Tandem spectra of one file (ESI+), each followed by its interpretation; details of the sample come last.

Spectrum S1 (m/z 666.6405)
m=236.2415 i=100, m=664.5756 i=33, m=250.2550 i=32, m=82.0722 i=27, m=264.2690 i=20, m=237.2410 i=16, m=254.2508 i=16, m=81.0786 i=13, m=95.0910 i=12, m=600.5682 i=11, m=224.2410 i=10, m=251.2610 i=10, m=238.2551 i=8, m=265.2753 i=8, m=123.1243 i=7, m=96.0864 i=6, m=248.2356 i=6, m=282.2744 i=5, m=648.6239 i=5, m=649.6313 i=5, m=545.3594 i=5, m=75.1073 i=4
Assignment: Composition C42H84NO4+; not identified further. Much of the strong signal is not assigned to this ion. tR 6.8 min.

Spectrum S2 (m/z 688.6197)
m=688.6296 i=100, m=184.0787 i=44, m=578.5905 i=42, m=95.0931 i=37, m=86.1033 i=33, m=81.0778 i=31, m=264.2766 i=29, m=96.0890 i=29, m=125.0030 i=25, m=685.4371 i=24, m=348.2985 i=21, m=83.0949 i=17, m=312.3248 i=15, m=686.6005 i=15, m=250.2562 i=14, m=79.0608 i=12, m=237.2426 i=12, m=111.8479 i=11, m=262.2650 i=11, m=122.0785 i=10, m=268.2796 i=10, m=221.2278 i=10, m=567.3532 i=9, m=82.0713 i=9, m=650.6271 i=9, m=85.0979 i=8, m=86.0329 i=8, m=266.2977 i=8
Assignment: Composition C42H83NNaO4+; not identified further. This ion alone may not settle the call. tR 6.9 min.

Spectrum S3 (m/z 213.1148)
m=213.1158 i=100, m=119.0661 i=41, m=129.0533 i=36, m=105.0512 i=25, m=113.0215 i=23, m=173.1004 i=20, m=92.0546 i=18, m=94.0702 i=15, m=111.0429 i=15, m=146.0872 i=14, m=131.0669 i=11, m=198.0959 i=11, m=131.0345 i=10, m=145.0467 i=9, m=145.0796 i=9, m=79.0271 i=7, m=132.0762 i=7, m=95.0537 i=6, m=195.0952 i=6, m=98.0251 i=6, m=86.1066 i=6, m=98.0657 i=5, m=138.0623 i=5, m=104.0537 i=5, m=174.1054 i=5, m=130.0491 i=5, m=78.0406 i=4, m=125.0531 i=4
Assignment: No annotation. tR 8.0 min.

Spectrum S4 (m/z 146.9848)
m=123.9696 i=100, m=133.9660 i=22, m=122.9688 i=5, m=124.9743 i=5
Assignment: Reads as inorganic or metal-containing ion. Confidence 0.80. tR 8.4 min.

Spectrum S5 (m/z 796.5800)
m=184.0781 i=100 C12H10NO+, m=86.1034 i=45, m=146.9858 i=19 C4H4O4P+, m=125.0052 i=16, m=95.0926 i=11, m=796.5817 i=8 C45H83NO8P+ precursor, m=93.0764 i=8, m=97.1078 i=7, m=737.5063 i=7, m=613.5090 i=7, m=81.0782 i=6, m=735.5359 i=6 C43H76O7P+, m=655.5718 i=6 C43H75O4+, m=185.0780 i=6, m=85.1095 i=6, m=120.9699 i=6 C2H2O4P+, m=87.1062 i=5, m=793.4933 i=5, m=167.9874 i=5, m=79.0609 i=4, m=591.5311 i=4
Assignment: Ion formula probably C45H83NO8P+. tR 8.6 min.

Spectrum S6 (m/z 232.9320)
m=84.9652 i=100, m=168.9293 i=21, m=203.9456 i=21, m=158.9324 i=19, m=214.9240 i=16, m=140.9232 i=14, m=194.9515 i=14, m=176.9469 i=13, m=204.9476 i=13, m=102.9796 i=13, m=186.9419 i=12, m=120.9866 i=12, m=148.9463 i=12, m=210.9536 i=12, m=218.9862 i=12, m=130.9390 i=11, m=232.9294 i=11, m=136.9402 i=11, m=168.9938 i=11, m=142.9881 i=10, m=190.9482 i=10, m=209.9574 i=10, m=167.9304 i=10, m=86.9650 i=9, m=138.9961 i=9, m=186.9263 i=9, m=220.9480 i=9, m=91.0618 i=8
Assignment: Reads as inorganic or metal-containing ion. This scan alone may not settle the call. Confidence 0.78. tR 9.0 min.

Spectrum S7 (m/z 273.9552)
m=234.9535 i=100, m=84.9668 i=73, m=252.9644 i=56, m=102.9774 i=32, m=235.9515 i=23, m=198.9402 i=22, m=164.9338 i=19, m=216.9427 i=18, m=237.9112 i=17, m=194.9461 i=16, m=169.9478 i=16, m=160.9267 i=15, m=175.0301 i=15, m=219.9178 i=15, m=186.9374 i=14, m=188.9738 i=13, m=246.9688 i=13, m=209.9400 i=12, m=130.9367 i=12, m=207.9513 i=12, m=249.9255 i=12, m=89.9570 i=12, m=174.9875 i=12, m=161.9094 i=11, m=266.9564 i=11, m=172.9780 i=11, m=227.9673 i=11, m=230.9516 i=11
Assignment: Neutral losses: HNCO to 230.9516, CH2O2 + H2O to 209.9400. tR 9.1 min.

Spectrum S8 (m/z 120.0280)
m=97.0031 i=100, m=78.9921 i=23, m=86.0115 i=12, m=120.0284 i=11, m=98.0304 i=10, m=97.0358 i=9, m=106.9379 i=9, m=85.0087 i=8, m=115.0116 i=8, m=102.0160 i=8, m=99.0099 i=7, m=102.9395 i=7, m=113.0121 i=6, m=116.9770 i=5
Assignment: Ion formula probably C3H6NO4+. This scan alone may not settle the call. Much of the strong signal is not assigned to this ion. tR 9.3 min.

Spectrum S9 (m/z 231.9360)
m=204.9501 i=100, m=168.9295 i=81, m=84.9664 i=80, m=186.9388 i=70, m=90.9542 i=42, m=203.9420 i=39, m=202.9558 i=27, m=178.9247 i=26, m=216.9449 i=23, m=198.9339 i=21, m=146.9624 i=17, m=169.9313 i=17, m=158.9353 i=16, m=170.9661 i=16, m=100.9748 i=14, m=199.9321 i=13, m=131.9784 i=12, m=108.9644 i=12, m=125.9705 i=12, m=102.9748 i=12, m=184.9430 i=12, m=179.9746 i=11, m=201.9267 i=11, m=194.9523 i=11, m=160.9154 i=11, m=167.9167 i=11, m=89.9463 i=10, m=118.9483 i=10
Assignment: Neutral losses: CO to 203.9420, CH2O to 201.9267. tR 9.7 min.

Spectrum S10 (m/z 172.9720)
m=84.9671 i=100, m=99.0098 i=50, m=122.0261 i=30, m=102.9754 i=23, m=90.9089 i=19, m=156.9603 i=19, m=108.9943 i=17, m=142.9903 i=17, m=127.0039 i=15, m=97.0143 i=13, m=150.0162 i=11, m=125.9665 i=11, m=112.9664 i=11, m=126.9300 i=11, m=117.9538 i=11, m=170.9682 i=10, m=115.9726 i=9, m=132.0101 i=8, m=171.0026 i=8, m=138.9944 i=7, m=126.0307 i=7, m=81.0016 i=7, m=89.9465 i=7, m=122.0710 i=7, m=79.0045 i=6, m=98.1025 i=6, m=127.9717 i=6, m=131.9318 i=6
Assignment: Neutral losses: C2H6O to 126.9300. tR 9.9 min.

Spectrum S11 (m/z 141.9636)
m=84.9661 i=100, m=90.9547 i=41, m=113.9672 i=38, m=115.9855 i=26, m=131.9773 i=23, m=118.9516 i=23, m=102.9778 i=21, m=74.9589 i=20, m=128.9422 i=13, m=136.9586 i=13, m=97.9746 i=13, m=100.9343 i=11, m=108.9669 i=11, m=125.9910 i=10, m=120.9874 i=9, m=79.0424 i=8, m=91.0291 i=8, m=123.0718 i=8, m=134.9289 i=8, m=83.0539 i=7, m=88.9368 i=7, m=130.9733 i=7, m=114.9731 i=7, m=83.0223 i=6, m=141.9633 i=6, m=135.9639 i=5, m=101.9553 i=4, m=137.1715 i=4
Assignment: Reads as inorganic or metal-containing ion. Confidence 0.80. tR 10.5 min.

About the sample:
Source: Mus musculus
MS platform: impact
This injection: extract: organic (dichloromethane:methanol 3:1); time: 8 weeks post-infection; treatment: Leishmania major infection; material: ear tissue, lesion-adjacent edge or matched edge
Title: Leishmania major ear infection Apr 2017
